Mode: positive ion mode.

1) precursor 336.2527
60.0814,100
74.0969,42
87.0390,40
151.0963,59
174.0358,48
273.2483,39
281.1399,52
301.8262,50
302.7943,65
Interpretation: Ion formula probably C20H34NO3+. Much of the strong signal is not assigned to this ion. The spectrum may be mixed. Retention 1.4 min. Collision energy 30.

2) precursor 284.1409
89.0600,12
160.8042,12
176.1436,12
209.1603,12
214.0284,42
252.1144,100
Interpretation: [M+H]+ of C15H22ClNO2; best candidate, uncertain: Metolachlor, CCc1cccc(C)c1N(C(=O)CCl)C(C)COC. The spectrum may be mixed. Retention 1.3 min. Collision energy 30.

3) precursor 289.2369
70.8777,11
73.0653,100 "C4H9O+"
78.9818,12
90.9770,37
93.9371,13
224.2297,13
Interpretation: Ion formula probably C16H33O4+. Confidence 0.86. The spectrum may be mixed. Retention 1.3 min. Collision energy 30.

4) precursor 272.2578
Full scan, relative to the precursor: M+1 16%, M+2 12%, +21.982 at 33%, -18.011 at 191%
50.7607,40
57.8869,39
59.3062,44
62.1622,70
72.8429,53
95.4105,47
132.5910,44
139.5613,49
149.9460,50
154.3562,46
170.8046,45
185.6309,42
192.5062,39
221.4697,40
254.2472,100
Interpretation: Ion formula C16H34NO2+; adduct and structure open. Much of the strong signal is not assigned to this ion. Retention 1.5 min. Collision energy 30.

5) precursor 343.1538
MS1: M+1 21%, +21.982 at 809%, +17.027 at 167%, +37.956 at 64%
105.0337,43 "C7H5O+"
163.0750,100 "C10H11O2+ (C10H12O3 lost)"
242.0868,21
251.2938,19
302.7897,18
Interpretation: [M+H]+ of C20H22O5; best candidate, uncertain: Di(propylene glycol) dibenzoate, CC(COCC(C)OC(=O)c1ccccc1)OC(=O)c1ccccc1. Confidence 0.59. Retention 1.4 min. Collision energy 30.
Structure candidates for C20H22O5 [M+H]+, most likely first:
  0.59 Di(propylene glycol) dibenzoate, CC(COCC(C)OC(=O)c1ccccc1)OC(=O)c1ccccc1
  0.12 2-(2-benzoyloxypropoxy)propyl benzoate, CC(COC(=O)c1ccccc1)OCC(C)OC(=O)c1ccccc1
  0.08 3-(3-benzoyloxypropoxy)propyl benzoate, O=C(OCCCOCCCOC(=O)c1ccccc1)c1ccccc1
  0.03 3-(2-benzoyloxypropoxy)propyl benzoate, CC(COCCCOC(=O)c1ccccc1)OC(=O)c1ccccc1
  0.18 other

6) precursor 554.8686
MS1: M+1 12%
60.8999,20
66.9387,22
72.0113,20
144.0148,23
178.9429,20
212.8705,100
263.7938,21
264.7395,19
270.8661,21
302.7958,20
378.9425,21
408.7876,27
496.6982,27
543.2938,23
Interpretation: Reads as inorganic or metal-containing ion. Confidence 0.65. Retention 1.3 min. Collision energy 30.

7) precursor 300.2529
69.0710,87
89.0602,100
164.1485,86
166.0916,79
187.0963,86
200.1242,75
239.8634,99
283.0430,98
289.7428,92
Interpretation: Ion formula probably C17H34NO3+. Much of the strong signal is not assigned to this ion. The spectrum may be mixed. Retention 1.4 min. Collision energy 30.

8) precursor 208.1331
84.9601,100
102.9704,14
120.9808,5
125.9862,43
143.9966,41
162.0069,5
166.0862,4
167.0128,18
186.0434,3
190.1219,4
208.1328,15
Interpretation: Ion formula probably C12H18NO2+. The call may need more than this one scan. Much of the strong signal is not assigned to this ion. The spectrum may be mixed. Retention 1.3 min. Collision energy 30.

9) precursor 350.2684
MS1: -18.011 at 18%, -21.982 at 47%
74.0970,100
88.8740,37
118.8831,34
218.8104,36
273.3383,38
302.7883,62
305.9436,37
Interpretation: Ion formula C21H36NO3+; adduct and structure open. Much of the strong signal is not assigned to this ion. Retention 1.3 min. Collision energy 30.

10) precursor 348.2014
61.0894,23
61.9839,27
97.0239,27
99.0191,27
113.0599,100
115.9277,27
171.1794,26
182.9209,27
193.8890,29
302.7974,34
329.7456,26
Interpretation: [M+NH4]+ of C16H26O7; best candidate, uncertain: Tetraethylene glycol dimethacrylate, C=C(C)C(=O)OCCOCCOCCOCCOC(=O)C(=C)C. Much of the strong signal is not assigned to this ion. Retention 1.3 min. Collision energy 30.

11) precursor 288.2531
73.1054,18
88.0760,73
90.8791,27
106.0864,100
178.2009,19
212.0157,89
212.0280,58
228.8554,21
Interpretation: Tentatively Lauryl diethanolamide, CCCCCCCCCCCC(=O)N(CCO)CCO or a related isomer (C16H33NO3, [M+H]+). The spectrum may be mixed. Retention 1.3 min. Collision energy 30.

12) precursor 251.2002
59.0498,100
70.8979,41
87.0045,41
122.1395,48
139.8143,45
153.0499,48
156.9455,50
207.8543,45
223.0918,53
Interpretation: Ion formula probably C16H27O2+. A better scan would help confirm this. Much of the strong signal is not assigned to this ion. The spectrum may be mixed. Retention 1.4 min. Collision energy 30.

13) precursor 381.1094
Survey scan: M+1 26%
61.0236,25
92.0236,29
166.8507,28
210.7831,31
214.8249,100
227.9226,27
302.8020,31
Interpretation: Ion formula C20H22KO5+; adduct and structure open. Another ion of the same compound would help confirm this. Much of the strong signal is not assigned to this ion. Retention 1.4 min. Collision energy 30.

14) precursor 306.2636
61.9845,18
71.0681,18
73.0653,100 "C4H9O+"
88.1150,19
106.0071,16
113.8915,16
Interpretation: Ion formula probably C16H36NO4+. Confidence 0.59. The spectrum may be mixed. Retention 1.3 min. Collision energy 30.

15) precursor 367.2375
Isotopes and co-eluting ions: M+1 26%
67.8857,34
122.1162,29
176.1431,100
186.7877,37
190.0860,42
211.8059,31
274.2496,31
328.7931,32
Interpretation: Tentatively 2-Benzyl-2-dimethylamino-1-(4-morpholinophenyl)-1-butanone, CCC(Cc1ccccc1)(C(=O)c1ccc(N2CCOCC2)cc1)N(C)C or a related isomer (C23H30N2O2, [M+H]+). Much of the strong signal is not assigned to this ion. Retention 1.3 min. Collision energy 30.

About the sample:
Mass spectrometer: Thermo Q Exactive HF-X Orbitrap
Preparation in this study: Cells treated 24 h, MTBE/methanol lipid extraction with SPLASH LIPIDOMIX internal standard; reversed phase C30 LC, Q Exactive HF-X, polarity switching, MS 200-1400 m/z.
Method: data-dependent MS2, positive mode
Run type: pooled QC
Run details: material: Hep3B Cells; chromatography: Reversed phase; Thermo Accucore C30 (150 x 2.1mm,2.6um)
Study: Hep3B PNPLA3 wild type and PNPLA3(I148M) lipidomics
